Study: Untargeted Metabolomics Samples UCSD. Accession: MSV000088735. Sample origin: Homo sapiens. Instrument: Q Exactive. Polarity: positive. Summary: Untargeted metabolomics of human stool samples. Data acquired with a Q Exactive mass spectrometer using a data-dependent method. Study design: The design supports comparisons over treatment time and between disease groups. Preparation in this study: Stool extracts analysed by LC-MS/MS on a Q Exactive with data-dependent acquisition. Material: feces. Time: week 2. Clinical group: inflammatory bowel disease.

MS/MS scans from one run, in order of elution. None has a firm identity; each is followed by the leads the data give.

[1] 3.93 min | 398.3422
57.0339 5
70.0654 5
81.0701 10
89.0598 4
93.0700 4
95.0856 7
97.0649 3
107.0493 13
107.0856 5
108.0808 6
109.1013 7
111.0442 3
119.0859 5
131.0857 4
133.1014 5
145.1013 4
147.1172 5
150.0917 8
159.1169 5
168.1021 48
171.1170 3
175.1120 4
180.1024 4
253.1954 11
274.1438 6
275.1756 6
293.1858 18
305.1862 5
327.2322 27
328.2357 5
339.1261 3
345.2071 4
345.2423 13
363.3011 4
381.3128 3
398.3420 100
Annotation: Best ion formula, uncertain: C27H44NO+. This ion alone may not settle the call.

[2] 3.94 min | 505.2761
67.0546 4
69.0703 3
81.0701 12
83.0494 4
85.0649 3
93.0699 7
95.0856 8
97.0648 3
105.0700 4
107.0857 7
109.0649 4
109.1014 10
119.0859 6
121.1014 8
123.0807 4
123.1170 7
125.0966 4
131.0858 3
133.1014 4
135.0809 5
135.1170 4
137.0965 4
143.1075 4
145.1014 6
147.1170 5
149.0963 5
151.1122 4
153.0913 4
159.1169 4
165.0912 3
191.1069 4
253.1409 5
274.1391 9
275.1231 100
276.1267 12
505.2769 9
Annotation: Small ions: 123.1170 C9H15+, 121.1014 C9H13+, 119.0859 C9H11+, 109.1014 C8H13+, 107.0857 C8H11+, 95.0856 C7H11+, 93.0699 C7H9+, 81.0701 C6H9+.

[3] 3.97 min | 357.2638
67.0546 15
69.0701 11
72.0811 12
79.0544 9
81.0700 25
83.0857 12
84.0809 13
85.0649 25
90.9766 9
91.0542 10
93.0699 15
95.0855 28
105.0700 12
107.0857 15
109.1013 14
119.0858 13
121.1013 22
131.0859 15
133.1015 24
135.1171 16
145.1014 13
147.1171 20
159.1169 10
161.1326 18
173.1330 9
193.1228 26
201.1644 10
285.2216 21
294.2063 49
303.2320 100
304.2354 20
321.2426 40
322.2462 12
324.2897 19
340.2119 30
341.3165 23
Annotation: Neutral losses: 2 H2O to 321.2426, 3 H2O to 303.2320. Small ions: 147.1171 C11H15+, 135.1171 C10H15+, 133.1015 C10H13+, 121.1013 C9H13+, 95.0855 C7H11+, 85.0649 C5H9O+, 81.0700 C6H9+, 67.0546 C5H7+.

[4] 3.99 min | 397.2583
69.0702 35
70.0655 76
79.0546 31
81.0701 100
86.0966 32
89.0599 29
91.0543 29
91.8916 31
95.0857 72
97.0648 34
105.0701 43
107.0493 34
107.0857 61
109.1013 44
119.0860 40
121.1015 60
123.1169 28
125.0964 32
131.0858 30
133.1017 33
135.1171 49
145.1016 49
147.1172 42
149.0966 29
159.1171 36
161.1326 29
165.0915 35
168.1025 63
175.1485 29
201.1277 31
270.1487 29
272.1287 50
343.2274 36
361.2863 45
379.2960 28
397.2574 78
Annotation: Neutral losses: 3 H2O to 343.2274. Small ions: 168.1025 C9H14NO2+, 145.1016 C11H13+, 135.1171 C10H15+, 121.1015 C9H13+, 107.0857 C8H11+, 95.0857 C7H11+, 81.0701 C6H9+, 70.0655 C4H8N+. Often a marker: 70.0655 (proline immonium); isomers are possible.

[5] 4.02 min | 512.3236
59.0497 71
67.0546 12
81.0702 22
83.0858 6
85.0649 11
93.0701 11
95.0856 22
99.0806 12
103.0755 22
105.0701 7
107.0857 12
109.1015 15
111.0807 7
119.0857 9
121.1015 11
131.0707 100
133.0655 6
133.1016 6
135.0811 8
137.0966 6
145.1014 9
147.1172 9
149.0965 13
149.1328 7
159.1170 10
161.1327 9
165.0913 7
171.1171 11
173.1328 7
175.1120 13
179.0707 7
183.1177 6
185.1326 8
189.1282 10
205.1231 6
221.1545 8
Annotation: Small ions: 149.0965 C10H13O+, 131.0707 C6H11O3+, 109.1015 C8H13+, 107.0857 C8H11+, 103.0755 C5H11O2+, 95.0856 C7H11+, 81.0702 C6H9+, 59.0497 C3H7O+. Ranked ion formulas (unconfirmed): C27H46NO8+ 0.32.

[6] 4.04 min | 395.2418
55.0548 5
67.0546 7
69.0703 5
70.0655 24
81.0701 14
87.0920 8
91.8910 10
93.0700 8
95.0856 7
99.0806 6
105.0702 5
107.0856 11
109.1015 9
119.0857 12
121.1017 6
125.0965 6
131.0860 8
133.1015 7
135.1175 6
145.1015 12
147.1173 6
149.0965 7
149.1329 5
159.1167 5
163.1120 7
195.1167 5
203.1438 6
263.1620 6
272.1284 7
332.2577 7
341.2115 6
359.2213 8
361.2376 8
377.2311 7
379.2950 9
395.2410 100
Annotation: Neutral losses: H2O to 377.2311, 2 H2O to 359.2213, 3 H2O to 341.2115. Small ions: 145.1015 C11H13+, 131.0860 C10H11+, 119.0857 C9H11+, 109.1015 C8H13+, 107.0856 C8H11+, 87.0920 C4H11N2+, 81.0701 C6H9+, 70.0655 C4H8N+. Often a marker: 70.0655 (proline immonium); isomers are possible.

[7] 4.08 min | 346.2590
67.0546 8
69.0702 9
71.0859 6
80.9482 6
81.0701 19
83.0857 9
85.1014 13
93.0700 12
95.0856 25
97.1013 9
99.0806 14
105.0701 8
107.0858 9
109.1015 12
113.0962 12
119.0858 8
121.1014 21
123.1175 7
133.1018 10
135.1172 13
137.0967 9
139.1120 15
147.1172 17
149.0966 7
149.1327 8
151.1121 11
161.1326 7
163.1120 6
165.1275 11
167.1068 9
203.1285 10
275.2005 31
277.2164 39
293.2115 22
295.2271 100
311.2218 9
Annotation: Ion formula C18H36NO5+; adduct and structure open. Confidence 0.99.

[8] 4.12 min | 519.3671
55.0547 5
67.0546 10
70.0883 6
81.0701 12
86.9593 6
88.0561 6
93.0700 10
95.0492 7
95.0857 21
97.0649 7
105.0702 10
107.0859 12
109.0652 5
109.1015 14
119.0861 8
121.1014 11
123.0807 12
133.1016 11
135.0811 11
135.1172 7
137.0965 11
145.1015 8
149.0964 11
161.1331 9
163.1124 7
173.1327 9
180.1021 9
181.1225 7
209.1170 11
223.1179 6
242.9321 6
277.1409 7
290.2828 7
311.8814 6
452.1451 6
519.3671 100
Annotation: Small ions: 149.0964 C10H13O+, 133.1016 C10H13+, 123.0807 C8H11O+, 121.1014 C9H13+, 109.1015 C8H13+, 107.0859 C8H11+, 95.0857 C7H11+, 81.0701 C6H9+. Ranked ion formulas (unconfirmed): C31H51O6+ 0.38. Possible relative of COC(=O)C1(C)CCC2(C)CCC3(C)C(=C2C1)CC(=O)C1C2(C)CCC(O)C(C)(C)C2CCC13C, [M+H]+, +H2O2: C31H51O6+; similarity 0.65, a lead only.

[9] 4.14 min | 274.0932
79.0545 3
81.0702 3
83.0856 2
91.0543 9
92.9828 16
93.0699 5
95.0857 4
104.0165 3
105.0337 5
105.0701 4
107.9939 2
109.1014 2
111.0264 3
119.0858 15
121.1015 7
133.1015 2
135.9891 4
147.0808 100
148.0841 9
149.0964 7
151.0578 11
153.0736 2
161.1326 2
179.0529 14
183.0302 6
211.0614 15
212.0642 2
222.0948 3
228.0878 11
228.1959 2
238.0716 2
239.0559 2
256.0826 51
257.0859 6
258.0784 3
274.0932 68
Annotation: Neutral losses: H2O to 256.0826, CH2O2 to 228.0878. Ion C12H20NO2S2+, likely [M+H]+ of C12H19NO2S2; structure open. Confidence 0.79.

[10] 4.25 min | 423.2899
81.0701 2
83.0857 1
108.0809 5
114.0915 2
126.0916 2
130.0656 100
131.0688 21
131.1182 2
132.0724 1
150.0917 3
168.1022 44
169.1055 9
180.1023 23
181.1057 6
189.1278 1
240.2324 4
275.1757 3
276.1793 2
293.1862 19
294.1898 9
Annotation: Small ions: 130.0656 C9H8N+, 108.0809 C7H10N+. Often a marker: 130.0656 (indole methylene); isomers are possible.

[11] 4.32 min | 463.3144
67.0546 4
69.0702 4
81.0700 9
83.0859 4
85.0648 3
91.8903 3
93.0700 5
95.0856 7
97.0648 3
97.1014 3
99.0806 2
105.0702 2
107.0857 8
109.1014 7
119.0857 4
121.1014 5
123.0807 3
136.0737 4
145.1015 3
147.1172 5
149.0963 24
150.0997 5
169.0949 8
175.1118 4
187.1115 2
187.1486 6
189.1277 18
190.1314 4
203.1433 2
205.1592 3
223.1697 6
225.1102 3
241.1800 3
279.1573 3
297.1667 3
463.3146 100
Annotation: Small ions: 149.0963 C10H13O+, 147.1172 C11H15+, 121.1014 C9H13+, 109.1014 C8H13+, 107.0857 C8H11+, 95.0856 C7H11+, 93.0700 C7H9+, 81.0700 C6H9+.

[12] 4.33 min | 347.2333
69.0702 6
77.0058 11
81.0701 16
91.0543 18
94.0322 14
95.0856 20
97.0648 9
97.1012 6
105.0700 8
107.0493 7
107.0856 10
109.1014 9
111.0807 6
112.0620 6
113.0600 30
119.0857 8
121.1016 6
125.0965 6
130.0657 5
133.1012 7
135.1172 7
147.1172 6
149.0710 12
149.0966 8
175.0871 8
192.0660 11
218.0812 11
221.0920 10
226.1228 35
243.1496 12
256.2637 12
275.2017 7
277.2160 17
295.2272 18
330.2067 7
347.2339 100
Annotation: Neutral losses: NH3 to 330.2067. Fragments: 277.2160 C18H29O2+, 113.0600 C6H9O2+, 95.0856 C7H11+, 91.0543 C7H7+. Best ion formula, uncertain: C20H31N2O3+. Confidence 0.57.
Possible structures for C20H27NO3 [M+NH4]+ (probability): Trilostane, CC12CCC3C(CCC45OC4C(=O)C(C#N)CC35C)C1CCC2O, p=0.19 | none of these, p=0.81

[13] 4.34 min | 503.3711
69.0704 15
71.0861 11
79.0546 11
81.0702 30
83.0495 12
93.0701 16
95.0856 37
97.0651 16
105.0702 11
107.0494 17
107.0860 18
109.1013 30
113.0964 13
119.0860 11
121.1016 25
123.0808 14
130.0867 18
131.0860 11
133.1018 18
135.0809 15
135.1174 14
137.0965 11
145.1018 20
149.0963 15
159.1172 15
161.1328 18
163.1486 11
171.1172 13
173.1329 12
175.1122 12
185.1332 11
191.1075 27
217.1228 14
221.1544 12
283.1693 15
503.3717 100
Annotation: Best ion formula, uncertain: C29H52NaO5+. This ion alone may not settle the call. Confidence 0.67.

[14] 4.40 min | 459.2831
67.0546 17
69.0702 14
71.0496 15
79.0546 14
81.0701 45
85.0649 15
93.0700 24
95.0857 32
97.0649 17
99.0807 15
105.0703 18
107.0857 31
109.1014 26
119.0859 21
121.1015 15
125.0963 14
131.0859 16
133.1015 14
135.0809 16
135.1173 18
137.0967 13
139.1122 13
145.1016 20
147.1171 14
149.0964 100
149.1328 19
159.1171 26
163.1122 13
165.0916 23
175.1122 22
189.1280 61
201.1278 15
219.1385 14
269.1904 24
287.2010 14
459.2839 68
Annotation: Small ions: 165.0916 C10H13O2+, 159.1171 C12H15+, 149.0964 C10H13O+, 109.1014 C8H13+, 107.0857 C8H11+, 95.0857 C7H11+, 93.0700 C7H9+, 81.0701 C6H9+.

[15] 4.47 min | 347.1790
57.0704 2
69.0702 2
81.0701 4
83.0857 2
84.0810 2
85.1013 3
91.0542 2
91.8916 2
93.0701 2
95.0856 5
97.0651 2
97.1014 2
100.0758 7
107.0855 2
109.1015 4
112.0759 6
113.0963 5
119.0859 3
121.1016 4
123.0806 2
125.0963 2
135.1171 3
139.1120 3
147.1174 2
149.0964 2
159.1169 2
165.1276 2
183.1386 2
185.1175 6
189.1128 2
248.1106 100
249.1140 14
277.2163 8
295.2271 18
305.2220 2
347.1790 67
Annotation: Small ions: 113.0963 C7H13O+, 112.0759 C6H10NO+, 100.0758 C5H10NO+, 95.0856 C7H11+.

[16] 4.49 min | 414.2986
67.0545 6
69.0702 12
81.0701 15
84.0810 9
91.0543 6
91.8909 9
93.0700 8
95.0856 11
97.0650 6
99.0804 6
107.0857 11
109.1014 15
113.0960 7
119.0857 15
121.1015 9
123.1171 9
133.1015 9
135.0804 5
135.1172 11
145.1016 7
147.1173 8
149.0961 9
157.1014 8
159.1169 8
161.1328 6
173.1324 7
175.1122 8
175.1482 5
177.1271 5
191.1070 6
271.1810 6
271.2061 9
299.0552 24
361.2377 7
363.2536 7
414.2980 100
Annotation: Best ion formula, uncertain: C24H41NNaO3+. Likely class: Steroids and steroid derivatives. This ion alone may not settle the call. Confidence 0.87.
